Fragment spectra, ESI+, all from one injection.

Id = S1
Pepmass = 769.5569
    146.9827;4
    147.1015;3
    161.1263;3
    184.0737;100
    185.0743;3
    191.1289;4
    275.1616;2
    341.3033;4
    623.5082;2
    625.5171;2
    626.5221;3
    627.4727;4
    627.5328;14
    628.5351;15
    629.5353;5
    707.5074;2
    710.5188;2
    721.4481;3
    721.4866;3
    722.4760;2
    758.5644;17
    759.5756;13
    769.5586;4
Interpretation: Tentative composition C43H79NO8P+. The selected precursor is its M+1 isotope peak. RT = 8.6 min

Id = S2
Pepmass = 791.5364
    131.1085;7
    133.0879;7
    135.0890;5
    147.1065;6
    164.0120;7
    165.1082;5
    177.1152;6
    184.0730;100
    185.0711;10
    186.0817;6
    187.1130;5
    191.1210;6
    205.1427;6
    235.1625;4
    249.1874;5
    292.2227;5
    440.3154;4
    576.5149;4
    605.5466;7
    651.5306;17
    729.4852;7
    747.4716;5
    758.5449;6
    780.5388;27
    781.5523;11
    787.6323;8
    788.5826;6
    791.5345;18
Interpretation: Tentative composition C45H77NO8P+. RT = 9.0 min

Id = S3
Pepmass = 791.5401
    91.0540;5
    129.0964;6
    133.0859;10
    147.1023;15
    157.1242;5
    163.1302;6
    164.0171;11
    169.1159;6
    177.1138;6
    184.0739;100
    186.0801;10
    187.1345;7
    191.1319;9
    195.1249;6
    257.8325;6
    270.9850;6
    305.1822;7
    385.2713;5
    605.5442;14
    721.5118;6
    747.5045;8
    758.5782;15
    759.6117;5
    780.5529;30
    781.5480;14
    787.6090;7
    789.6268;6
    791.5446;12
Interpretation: By mass alone: 147.1023 C7H15O3+, 91.0540 C7H7+. RT = 9.0 min

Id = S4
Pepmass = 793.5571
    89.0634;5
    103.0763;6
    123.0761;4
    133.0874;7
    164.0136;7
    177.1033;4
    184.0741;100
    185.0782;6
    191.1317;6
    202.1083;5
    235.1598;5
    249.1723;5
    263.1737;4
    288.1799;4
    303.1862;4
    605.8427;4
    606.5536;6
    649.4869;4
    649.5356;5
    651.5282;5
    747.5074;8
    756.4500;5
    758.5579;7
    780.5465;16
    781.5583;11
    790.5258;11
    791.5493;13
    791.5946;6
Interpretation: Tentative composition C45H79NO8P+. The selected precursor is its M+1 isotope peak. RT = 9.3 min

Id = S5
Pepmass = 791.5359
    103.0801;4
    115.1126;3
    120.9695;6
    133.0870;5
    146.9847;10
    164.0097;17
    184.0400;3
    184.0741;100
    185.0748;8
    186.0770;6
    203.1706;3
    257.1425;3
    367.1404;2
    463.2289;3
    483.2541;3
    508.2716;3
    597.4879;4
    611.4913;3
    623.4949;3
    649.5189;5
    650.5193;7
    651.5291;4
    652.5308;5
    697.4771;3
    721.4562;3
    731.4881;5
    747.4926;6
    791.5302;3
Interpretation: Tentative composition C45H77NO8P+. The selected precursor is its M+1 isotope peak. RT = 9.4 min

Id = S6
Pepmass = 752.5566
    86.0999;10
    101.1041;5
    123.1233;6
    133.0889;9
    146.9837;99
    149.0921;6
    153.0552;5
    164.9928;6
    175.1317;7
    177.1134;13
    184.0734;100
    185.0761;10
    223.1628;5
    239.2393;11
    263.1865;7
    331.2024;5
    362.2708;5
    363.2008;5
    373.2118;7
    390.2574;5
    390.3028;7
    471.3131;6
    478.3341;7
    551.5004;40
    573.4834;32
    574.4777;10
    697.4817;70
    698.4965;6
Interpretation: Tentative composition C43H79NO7P+. Likely class: Glycerophospholipids. RT = 9.5 min.
Assigned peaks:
- 390.3028 C24H40NO3+
- 362.2708 C22H36NO3+
- 331.2024 C17H32O4P+
- 184.0734 C5H15NO4P+
- 153.0552 C8H9O3+
- 146.9837 C4H4O4P+

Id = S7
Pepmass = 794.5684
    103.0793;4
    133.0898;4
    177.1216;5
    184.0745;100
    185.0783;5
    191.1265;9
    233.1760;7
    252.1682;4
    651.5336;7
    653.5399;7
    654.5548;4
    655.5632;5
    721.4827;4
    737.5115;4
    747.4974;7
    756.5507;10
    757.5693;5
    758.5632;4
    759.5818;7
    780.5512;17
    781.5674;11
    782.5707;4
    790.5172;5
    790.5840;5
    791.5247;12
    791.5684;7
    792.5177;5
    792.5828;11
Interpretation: Tentative composition C45H81NO8P+. Likely class: Glycerophospholipids. A better scan would help confirm this. RT = 9.5 min.
Assigned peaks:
- 780.5512 C44H79NO8P+ (CH2 lost)
- 737.5115 C42H74O8P+ (C3H7N lost)
- 233.1760 C12H25O4+
- 184.0745 C5H15NO4P+

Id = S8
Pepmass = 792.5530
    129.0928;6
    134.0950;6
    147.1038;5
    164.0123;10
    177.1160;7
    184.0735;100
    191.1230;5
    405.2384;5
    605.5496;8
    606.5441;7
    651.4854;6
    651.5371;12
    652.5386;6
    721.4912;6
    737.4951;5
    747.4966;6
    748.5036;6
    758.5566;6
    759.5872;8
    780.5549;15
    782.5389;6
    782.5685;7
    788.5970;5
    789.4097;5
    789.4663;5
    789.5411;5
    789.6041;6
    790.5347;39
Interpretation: Tentative composition C45H79NO8P+. A better scan would help confirm this. RT = 9.5 min.
Assigned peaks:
- 747.4966 C43H72O8P+ (C2H7N lost)
- 651.5371 C43H71O4+
- 606.5441 C38H72NO4+
- 605.5496 C39H73O4+
- 184.0735 C5H15NO4P+

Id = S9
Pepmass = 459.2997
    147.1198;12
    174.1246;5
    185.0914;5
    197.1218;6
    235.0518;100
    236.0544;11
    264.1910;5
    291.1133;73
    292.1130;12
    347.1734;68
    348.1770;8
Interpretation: Tentative composition C30H39N2O2+. This ion alone may not settle the call. RT = 9.7 min.
Assigned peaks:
- 291.1133 C18H15N2O2+

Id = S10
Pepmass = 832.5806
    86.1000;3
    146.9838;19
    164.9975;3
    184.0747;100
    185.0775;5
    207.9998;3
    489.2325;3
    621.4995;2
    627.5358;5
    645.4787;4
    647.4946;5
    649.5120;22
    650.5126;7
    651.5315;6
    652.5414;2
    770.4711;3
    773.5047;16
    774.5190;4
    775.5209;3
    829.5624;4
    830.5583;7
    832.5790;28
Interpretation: Tentative composition C46H84NNaO8P+. RT = 9.7 min

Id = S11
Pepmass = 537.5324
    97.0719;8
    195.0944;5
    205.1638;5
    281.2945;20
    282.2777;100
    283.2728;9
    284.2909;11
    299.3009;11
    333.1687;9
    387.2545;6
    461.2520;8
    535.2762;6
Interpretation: Composition C34H69N2O2+; not identified further. A better scan would help confirm this. RT = 9.9 min

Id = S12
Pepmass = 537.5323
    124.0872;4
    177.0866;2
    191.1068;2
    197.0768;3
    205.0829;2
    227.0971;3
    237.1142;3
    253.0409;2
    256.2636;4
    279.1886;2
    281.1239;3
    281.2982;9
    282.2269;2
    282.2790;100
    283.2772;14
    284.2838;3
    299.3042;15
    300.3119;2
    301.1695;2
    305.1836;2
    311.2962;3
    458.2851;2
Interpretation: [M+H]+ of C34H68N2O2; a weak lead is N-[2-(hexadecanoylamino)ethyl]hexadecanamide, CCCCCCCCCCCCCCCC(=O)NCCNC(=O)CCCCCCCCCCCCCCC or something close to it. Likely class: Fatty Acyls. A better scan would help confirm this. RT = 10.0 min.
Assigned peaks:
- 282.2790 C18H36NO+
- 256.2636 C16H34NO+
Ranked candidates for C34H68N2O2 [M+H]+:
- 0.59 N-[2-(hexadecanoylamino)ethyl]hexadecanamide, CCCCCCCCCCCCCCCC(=O)NCCNC(=O)CCCCCCCCCCCCCCC
- 0.41 something else

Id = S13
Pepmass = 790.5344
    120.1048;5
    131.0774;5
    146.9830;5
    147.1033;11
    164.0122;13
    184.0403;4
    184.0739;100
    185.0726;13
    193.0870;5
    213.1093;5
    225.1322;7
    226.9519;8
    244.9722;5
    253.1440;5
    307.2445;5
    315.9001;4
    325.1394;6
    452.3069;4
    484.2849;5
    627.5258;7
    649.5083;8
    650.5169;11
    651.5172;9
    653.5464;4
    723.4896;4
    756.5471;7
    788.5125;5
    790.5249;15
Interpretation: Tentative composition C45H77NO8P+. Likely class: Glycerophospholipids. RT = 10.2 min.
Assigned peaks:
- 650.5169 C42H68NO4+
- 484.2849 C25H43NO6P+
- 253.1440 C14H21O4+
- 193.0870 C11H13O3+
- 184.0739 C5H15NO4P+
- 184.0403 C11H6NO2+

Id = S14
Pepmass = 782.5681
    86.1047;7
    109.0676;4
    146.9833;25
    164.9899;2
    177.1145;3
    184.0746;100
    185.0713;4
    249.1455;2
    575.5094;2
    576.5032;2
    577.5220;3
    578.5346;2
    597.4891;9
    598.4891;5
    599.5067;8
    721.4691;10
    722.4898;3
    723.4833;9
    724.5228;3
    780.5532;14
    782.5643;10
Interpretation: A weak lead: PC 36:4, C44H80NO8P, [M+H]+. A better scan would help confirm this. RT = 10.6 min.
Assigned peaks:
- 782.5643 C44H81NO8P+ (precursor)
- 184.0746 C5H15NO4P+

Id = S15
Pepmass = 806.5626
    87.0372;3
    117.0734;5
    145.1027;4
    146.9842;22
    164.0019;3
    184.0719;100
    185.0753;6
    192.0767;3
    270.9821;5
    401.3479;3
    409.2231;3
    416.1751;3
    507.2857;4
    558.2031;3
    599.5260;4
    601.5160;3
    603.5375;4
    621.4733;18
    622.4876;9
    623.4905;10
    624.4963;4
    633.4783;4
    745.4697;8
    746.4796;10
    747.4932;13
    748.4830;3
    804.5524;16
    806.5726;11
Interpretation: Composition C46H81NO8P+; not identified further. A better scan would help confirm this. RT = 10.7 min

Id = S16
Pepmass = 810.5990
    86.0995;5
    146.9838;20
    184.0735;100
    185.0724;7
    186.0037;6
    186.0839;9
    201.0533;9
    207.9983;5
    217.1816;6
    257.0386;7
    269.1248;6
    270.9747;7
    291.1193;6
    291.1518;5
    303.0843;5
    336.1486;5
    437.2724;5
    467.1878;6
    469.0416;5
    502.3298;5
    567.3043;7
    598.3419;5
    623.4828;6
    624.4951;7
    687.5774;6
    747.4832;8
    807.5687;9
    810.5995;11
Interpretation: Likely the lipid PC 38:4 (C46H84NO8P, [M+H]+). RT = 10.9 min.
Assigned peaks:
- 810.5995 C46H85NO8P+ (precursor)
- 624.4951 C33H71NO7P+
- 623.4828 C37H68O5P+
- 502.3298 C26H49NO6P+
- 291.1193 C9H24O8P+
- 201.0533 C5H14O6P+
- 184.0735 C5H15NO4P+
- 146.9838 C4H4O4P+

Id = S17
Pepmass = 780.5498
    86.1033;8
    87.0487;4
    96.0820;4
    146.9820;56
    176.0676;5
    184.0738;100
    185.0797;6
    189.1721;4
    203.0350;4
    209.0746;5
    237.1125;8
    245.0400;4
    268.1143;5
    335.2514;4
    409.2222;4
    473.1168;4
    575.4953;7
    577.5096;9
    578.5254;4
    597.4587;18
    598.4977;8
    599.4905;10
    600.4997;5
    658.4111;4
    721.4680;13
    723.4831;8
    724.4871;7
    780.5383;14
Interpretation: Ion C44H79NO8P+, likely [M+H]+ of C44H78NO8P; structure open. Likely class: Glycerophospholipids. RT = 10.9 min.
Assigned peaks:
- 600.4997 C38H66NO4+
- 578.5254 C33H73NO4P+
- 237.1125 C13H17O4+
- 203.0350 C11H7O4+
- 184.0738 C5H15NO4P+

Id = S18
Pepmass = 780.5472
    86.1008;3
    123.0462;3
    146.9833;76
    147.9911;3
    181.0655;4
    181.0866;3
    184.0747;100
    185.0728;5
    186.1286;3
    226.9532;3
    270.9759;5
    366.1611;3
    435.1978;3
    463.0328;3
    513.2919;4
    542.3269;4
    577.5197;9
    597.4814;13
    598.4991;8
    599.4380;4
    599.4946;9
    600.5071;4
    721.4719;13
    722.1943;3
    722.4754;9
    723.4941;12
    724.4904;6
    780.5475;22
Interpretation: Composition C44H79NO8P+; not identified further. RT = 11.0 min

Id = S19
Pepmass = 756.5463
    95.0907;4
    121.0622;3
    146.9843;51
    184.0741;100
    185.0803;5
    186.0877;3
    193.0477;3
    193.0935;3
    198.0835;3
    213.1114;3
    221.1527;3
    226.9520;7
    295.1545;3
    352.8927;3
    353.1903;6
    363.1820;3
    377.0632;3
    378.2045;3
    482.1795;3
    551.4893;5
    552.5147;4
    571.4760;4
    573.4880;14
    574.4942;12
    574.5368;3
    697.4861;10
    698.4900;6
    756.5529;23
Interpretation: Ion C42H79NO8P+, likely [M+H]+ of C42H78NO8P; structure open. Likely class: Glycerophospholipids. RT = 11.2 min.
Assigned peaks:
- 756.5529 C42H79NO8P+ (precursor)
- 574.4942 C33H69NO4P+
- 573.4880 C37H65O4+
- 552.5147 C38H66NO+
- 353.1903 C26H25O+
- 184.0741 C5H15NO4P+
- 146.9843 C4H4O4P+

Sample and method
Sample origin: Mus musculus
Acquired on: maXis 4G
Extract: methanol-water (7:3)
Treatment: PLT bile acid gavage
Material: stomach
Project: Bile acids gavage experiment
